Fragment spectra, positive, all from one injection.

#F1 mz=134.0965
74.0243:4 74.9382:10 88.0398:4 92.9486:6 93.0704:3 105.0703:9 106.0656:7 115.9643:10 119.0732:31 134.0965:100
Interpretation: [M+H-H2O]+ of C9H13NO, probably Halostachine, CNCC(O)c1ccccc1. (p = 0.80). It comes off at 262 s.
Peaks:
  93.0704 = C7H9+ (loss of C2H3N)
  105.0703 = C8H9+ (loss of CH3N)
  106.0656 = C7H8N+ (loss of C2H4)
  119.0732 = C8H9N+•
  134.0965 = C9H12N+ precursor
Candidates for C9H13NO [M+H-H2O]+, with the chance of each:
  Halostachine, CNCC(O)c1ccccc1 (80%)
  something else (20%)

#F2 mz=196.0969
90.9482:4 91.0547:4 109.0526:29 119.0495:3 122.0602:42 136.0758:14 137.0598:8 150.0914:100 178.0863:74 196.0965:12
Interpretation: [M+H]+ of C10H13NO3; a weak lead is 2-(4-hydroxyanilino)butanoic acid, CCC(Nc1ccc(O)cc1)C(=O)O or something close to it. (p = 0.58). It comes off at 268 s.
Peaks:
  109.0526 = C6H7NO+•
  122.0602 = C7H8NO+ (loss of C3H6O2)
  136.0758 = C8H10NO+ (loss of C2H4O2)
  137.0598 = C8H9O2+ (loss of C2H5NO)
  150.0914 = C9H12NO+ (loss of CH2O2)
  178.0863 = C10H12NO2+ (loss of H2O)
  196.0965 = C10H14NO3+ precursor
Candidates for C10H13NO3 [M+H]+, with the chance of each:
  2-(4-hydroxyanilino)butanoic acid, CCC(Nc1ccc(O)cc1)C(=O)O (33%)
  something else (67%)

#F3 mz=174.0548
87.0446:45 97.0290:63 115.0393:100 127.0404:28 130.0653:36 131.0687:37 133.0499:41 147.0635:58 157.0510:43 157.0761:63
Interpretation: Tentative composition C10H8NO2+. Some main peaks are unassigned, so the spectrum may be mixed. It comes off at 266 s.

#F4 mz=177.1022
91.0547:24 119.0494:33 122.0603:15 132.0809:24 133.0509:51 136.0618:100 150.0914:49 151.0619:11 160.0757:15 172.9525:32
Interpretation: Tentative composition C10H13N2O+. It comes off at 261 s.

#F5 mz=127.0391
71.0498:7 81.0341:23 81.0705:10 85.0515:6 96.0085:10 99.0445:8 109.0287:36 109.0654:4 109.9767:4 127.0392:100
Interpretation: Ion formula C6H7O3+; adduct and structure open. Class: Phenols. This scan alone may not settle the call. (p = 0.98). It comes off at 257 s.
Peaks:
  71.0498 = C4H7O+ (loss of C2O2)
  81.0341 = C5H5O+ (loss of CH2O2)
  99.0445 = C5H7O2+ (loss of CO)
  109.0287 = C6H5O2+ (loss of H2O)
  127.0392 = C6H7O3+ precursor

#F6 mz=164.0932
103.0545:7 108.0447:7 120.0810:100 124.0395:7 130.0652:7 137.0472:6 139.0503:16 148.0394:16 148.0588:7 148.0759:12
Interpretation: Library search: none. No confident formula. Fragments with one fitting formula: 120.0810 C8H10N+, 108.0447 C6H6NO+, 103.0545 C8H7+. It comes off at 269 s.

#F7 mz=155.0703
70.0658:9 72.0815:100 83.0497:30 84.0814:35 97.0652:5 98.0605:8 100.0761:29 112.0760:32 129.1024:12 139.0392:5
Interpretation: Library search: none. No confident formula. Fragments with one fitting formula: 139.0392 C7H7O3+, 98.0605 C5H8NO+, 83.0497 C5H7O+. It comes off at 267 s.

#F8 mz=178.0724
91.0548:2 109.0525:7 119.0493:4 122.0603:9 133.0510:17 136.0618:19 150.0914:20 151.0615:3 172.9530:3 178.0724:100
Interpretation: Tentative composition C7H8N5O+. (p = 0.79). It comes off at 266 s.
Peaks:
  133.0510 = C6H5N4+ (loss of CH3NO)
  136.0618 = C5H6N5+ (loss of C2H2O)
  151.0615 = C6H7N4O+ (loss of HCN)
  178.0724 = C7H8N5O+ precursor

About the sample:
Source given for the study: Streptomyces
MS platform: Q Exactive
Extract: methanol
Medium: MYM
Genotype: wild type
Title: Comparative genomics metabolomics analysis of Streptomyces species
